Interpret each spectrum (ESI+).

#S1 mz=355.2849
+++ (25-100%):
81.0718; 95.0873; 107.0858 [C8H11+]; 109.1022 [C8H13+]; 119.0865 [C9H11+]; 121.1018 [C9H13+]; 123.1174 [C9H15+]; 133.1024 [C10H13+]; 135.1185 [C10H15+]; 147.1168; 149.1338 [C11H17+]; 161.1328 [C12H17+]; 163.1487 [C12H19+]; 245.2262; 263.2373
++ (5-25%):
93.0713 [C7H9+]; 97.1018 [C7H13+]; 137.1337 [C10H17+]; 151.1487 [C11H19+]; 175.1482; 264.2401; 337.2743
Composition C21H39O4+; not identified further. RT = 8.1 min

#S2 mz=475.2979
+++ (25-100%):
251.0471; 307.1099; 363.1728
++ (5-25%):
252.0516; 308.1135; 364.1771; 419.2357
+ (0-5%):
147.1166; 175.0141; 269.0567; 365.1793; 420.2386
Composition C28H44O4P+; not identified further. This ion alone may not settle the call. RT = 8.3 min

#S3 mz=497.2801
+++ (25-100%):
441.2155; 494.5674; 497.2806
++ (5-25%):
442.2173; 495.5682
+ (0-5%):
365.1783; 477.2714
Composition C28H43NaO4P+; not identified further. This ion alone may not settle the call. RT = 8.3 min

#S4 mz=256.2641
+++ (25-100%):
256.2640 [C16H34NO+ precursor]
++ (5-25%):
88.0772 [C4H10NO+]; 102.0929 [C5H12NO+]
+ (0-5%):
69.0705 [C5H9+]; 70.0750; 74.0613 [C3H8NO+]; 95.0853 [C7H11+]; 100.0776; 109.1039; 111.0822; 116.1086 [C6H14NO+]; 130.1230 [C7H16NO+]; 144.1392 [C8H18NO+]; 149.0094; 158.1575; 172.1712 [C10H22NO+ (C6H12 lost)]; 186.1867 [C11H24NO+ (C5H10 lost)]; 200.2007; 214.2145
Tentatively Palmitamide, CCCCCCCCCCCCCCCC(N)=O or a related isomer (C16H33NO, [M+H]+). A better scan would help confirm this. RT = 8.3 min.
Candidates for C16H33NO [M+H]+, with the chance of each: Palmitamide, CCCCCCCCCCCCCCCC(N)=O: 0.29; N-tetradecylacetamide, CCCCCCCCCCCCCCNC(C)=O: 0.04; something else: 0.67

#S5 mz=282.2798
+++ (25-100%):
69.0724; 81.0717; 83.0875; 86.0618; 93.0705 [C7H9+]; 95.0865 [C7H11+]; 97.0660 [C6H9O+]; 97.1029; 100.0769 [C5H10NO+]; 107.0864 [C8H11+]; 109.1021 [C8H13+]; 111.0811 [C7H11O+]; 114.0927 [C6H12NO+]; 121.1022 [C9H13+]; 125.0963 [C8H13O+]; 128.1074 [C7H14NO+]; 135.1167; 139.1136 [C9H15O+]; 149.1320; 240.2699 [C16H34N+ (C2H2O lost)]; 247.2444 [C18H31+ (H2O + NH3 lost)]; 282.2796 [C18H36NO+ precursor]
Composition C18H36NO+; not identified further. Likely class: Fatty Acyls. RT = 8.5 min

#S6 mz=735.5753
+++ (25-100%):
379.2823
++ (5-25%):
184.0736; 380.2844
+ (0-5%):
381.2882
Best ion formula, uncertain: C42H80NaO8+. A better scan would help confirm this. RT = 8.6 min

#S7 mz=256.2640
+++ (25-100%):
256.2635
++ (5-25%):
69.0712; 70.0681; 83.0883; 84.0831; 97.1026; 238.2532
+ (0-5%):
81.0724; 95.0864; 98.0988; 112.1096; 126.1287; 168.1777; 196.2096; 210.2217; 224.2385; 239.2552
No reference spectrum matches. No confident formula. Losses from the precursor: CH4O to 224.2385. Fragments with one fitting formula: 126.1287 C8H16N+, 97.1026 C7H13+. RT = 9.2 min

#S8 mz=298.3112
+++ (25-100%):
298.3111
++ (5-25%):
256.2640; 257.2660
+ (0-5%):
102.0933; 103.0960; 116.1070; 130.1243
Composition C19H40NO+; not identified further. A better scan would help confirm this. RT = 9.2 min

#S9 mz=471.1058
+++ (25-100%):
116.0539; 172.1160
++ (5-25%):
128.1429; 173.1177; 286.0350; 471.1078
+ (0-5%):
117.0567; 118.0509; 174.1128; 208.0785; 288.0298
Likely aluminium adduct ion: AlC17H25O12Na+. RT = 9.4 min

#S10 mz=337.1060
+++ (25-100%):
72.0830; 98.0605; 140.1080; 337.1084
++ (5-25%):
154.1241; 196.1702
Best ion formula, uncertain: C18H18NaO5+. This ion alone may not settle the call. RT = 9.5 min

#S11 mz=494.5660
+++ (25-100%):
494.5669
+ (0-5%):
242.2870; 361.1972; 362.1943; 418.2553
Best ion formula, uncertain: C34H72N+. RT = 9.7 min

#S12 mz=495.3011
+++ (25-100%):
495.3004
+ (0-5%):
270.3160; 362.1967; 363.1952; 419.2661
Composition C29H45NaO3P+; not identified further. This ion alone may not settle the call. RT = 9.8 min

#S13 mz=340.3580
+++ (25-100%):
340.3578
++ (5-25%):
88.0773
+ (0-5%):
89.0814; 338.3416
Best ion formula, uncertain: C22H46NO+. RT = 10.0 min

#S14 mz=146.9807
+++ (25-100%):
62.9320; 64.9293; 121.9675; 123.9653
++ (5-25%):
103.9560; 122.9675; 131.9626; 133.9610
Reads as inorganic or metal-containing ion. RT = 10.4 min

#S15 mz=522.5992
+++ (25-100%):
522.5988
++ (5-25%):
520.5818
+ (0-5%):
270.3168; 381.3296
Composition C36H76N+; not identified further. RT = 10.5 min

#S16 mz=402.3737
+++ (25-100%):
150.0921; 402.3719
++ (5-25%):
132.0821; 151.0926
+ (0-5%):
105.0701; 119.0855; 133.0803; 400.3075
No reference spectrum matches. Ranked ion formulas (unconfirmed): C27H48NO+ (66% of fragment height). The first would be C27H47NO as [M+H]+. If C27H48NO+: fragment formulas: 150.0921 C9H12NO+, 132.0821 C9H10N+, 105.0701 C8H9+. RT = 10.5 min

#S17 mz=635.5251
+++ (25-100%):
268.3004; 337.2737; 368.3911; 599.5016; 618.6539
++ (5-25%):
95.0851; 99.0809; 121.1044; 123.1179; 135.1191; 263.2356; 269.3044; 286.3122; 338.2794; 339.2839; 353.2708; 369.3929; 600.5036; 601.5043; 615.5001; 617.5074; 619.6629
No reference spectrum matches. No confident formula. Fragments with one fitting formula: 123.1179 C9H15+. RT = 10.7 min

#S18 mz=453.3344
+++ (25-100%):
187.0371 [C9H8NaO3+]
++ (5-25%):
188.0403; 205.0482; 453.3338 [C28H46NaO3+ precursor]
Best ion formula, uncertain: C28H46NaO3+. RT = 10.7 min.
Candidates for C28H46O3 [M+Na]+, with the chance of each: Cc1c(O)cc2c(c1C=O)OC(C)(CCCC(C)CCCC(C)CCCC(C)C)CC2: 0.11; Cc1cc(O)c(C=O)c2c1OC(C)(CCCC(C)CCCC(C)CCCC(C)C)CC2: 0.10; CC(=O)c1c(O)ccc2c1OC(C)(CCCC(C)CCCC(C)CCCC(C)C)CC2: 0.06; CC(=O)c1cc2c(cc1O)OC(C)(CCCC(C)CCCC(C)CCCC(C)C)CC2: 0.04; something else: 0.69

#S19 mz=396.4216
+++ (25-100%):
396.4210 [C26H54NO+ precursor]
++ (5-25%):
172.1698
+ (0-5%):
88.0782; 100.0770 [C5H10NO+]; 173.1782; 200.2018 [C12H26NO+]; 201.2033; 228.2338 [C14H30NO+]; 256.2648 [C16H34NO+]; 257.2682; 284.2974 [C18H38NO+]; 285.3028
Composition C26H54NO+; not identified further. Likely class: Fatty Acyls. RT = 10.8 min

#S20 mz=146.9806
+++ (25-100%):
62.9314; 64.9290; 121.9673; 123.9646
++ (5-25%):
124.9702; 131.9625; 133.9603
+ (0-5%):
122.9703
Reads as inorganic or metal-containing ion. RT = 10.9 min

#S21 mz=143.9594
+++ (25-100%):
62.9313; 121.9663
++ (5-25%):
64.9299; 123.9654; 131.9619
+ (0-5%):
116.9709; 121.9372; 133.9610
Reads as inorganic or metal-containing ion. RT = 11.3 min

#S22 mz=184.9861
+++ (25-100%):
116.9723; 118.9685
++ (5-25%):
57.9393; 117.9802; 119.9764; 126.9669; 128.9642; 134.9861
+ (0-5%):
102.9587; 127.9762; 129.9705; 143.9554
Reads as inorganic or metal-containing ion. RT = 11.3 min

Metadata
Source given for the study: food metagenome
Acquired on: maXis
Method: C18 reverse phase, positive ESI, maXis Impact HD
Extract: ethanol-water
Material: food
Study: GFOP - Food - Plate1-26;28
Tags: Food, Global FoodOmics, GFOP, Beverage
